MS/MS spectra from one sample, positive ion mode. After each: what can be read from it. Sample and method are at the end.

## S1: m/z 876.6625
876.6747	5
177.1122	16	C8H17O4+
133.0860	49	C6H13O3+
117.0927	15
97.1028	6
89.0602	100	C4H9O2+
87.0455	17
85.1027	17
83.0869	5
Ion formula probably C44H94NO15+. This spectrum alone may not be enough to confirm it. (p = 0.57). tR 357 s.
Ranked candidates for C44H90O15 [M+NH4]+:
  CCCCCCCCCCCCCCCCOCCOCCOCCOCCOCCOCCOCCOCCOCCOCCOCCOCCOCCOCCO: 0.15
  something else: 0.85

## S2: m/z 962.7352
447.3470	7	C28H47O4+
231.1954	10	C13H27O3+
175.1329	8	C9H19O3+
174.1570	10
173.1537	100	C10H21O2+
117.0913	40	C6H13O2+
116.1154	5
115.1120	64	C7H15O+
115.0757	5	C6H11O2+
101.0965	10	C6H13O+
Ion formula probably C49H104NO16+. (p = 0.50). tR 360 s.
Ranked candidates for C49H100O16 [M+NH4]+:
  CCCCOCC(C)OCC(C)OCC(C)OCC(C)OCC(C)OCC(C)OCC(C)OCC(C)OCC(C)OCC(C)OCC(C)OCC(C)OCC(C)OCC(C)OCC(C)O (in silico): 0.13
  something else: 0.87

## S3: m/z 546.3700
450.3873	20
449.3840	65	C25H53O6+ (loss of H3NO3S)
239.1490	22	C10H23O6+
227.1319	6
177.1122	13	C8H17O4+
133.0861	56	C6H13O3+
111.1186	8
105.0020	7
97.1018	13	C7H13+
89.0603	100	C4H9O2+
88.0771	8
87.0923	24
85.1019	20	C6H13+
83.0870	8
Likely formula C25H52O9S ([M+NH4]+, ion C25H56NO9S+). (p = 0.90). tR 364 s.
Ranked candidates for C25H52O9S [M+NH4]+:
  CCCCCCCCCCCCCCCOCCOCCOCCOCCOCCOS(=O)(=O)O: 0.47
  something else: 0.53

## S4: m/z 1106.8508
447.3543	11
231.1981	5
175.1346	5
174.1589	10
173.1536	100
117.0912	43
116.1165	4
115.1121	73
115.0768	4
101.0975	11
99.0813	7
Fragments with one fitting formula: 115.1121 C7H15O+, 99.0813 C6H11O+. tR 375 s.

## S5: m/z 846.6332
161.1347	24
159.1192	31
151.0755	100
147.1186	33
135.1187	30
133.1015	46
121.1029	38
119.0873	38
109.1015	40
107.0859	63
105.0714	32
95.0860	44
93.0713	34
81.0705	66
Fragments with one fitting formula: 133.1015 C10H13+, 109.1015 C8H13+, 107.0859 C8H11+, 95.0860 C7H11+, 81.0705 C6H9+. tR 389 s.

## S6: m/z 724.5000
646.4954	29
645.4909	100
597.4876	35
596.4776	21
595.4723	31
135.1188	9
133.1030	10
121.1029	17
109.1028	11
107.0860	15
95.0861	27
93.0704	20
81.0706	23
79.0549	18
Fragments with one fitting formula: 107.0860 C8H11+, 95.0861 C7H11+, 93.0704 C7H9+, 81.0706 C6H9+, 79.0549 C6H7+. tR 396 s.

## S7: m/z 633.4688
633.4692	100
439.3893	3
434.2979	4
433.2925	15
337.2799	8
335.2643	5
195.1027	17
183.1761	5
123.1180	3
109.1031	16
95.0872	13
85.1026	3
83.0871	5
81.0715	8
Ion formula probably C36H66NaO7+. tR 426 s.

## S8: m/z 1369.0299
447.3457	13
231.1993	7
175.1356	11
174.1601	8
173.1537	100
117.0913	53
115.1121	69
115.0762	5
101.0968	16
Fragments with one fitting formula: 174.1601 C8H20N3O+, 117.0913 C6H13O2+, 115.1121 C7H15O+, 115.0762 C6H11O2+, 101.0968 C6H13O+. tR 431 s.

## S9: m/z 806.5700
748.5098	12
747.4873	27
624.5140	19
623.4985	33
601.5352	11
463.2292	5
283.2673	13
269.2516	5
184.0732	51
146.9818	100	C2H5NaO4P+
109.1026	6
95.0867	12	C7H11+
86.0971	48	C5H12N+
81.0712	13
Ion formula probably C44H82NNaO8P+. (p = 0.60). tR 436 s.

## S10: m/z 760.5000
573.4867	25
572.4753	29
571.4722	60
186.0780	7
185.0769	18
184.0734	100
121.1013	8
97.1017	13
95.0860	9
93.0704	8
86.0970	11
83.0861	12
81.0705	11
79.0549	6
Fragments with one fitting formula: 121.1013 C9H13+, 97.1017 C7H13+, 95.0860 C7H11+, 93.0704 C7H9+, 86.0970 C5H12N+, 83.0861 C6H11+, 81.0705 C6H9+, 79.0549 C6H7+. tR 442 s.

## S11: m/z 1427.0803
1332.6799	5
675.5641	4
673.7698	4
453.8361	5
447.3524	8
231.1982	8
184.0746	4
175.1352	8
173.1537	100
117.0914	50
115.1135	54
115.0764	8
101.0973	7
Fragments with one fitting formula: 117.0914 C6H13O2+, 115.0764 C6H11O2+. tR 450 s.

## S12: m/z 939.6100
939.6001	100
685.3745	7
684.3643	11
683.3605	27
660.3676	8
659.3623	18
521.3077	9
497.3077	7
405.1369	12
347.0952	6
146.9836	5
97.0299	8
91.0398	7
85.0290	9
Fragments with one fitting formula: 91.0398 C3H7O3+, 85.0290 C4H5O2+. tR 464 s.

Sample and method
Species: Zea mays
Acquired on: Q-Exactive
Sample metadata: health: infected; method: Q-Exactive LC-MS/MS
Data set: 3D-Maize I
Tags: Maize, Metabolomics, LC-MS/MS
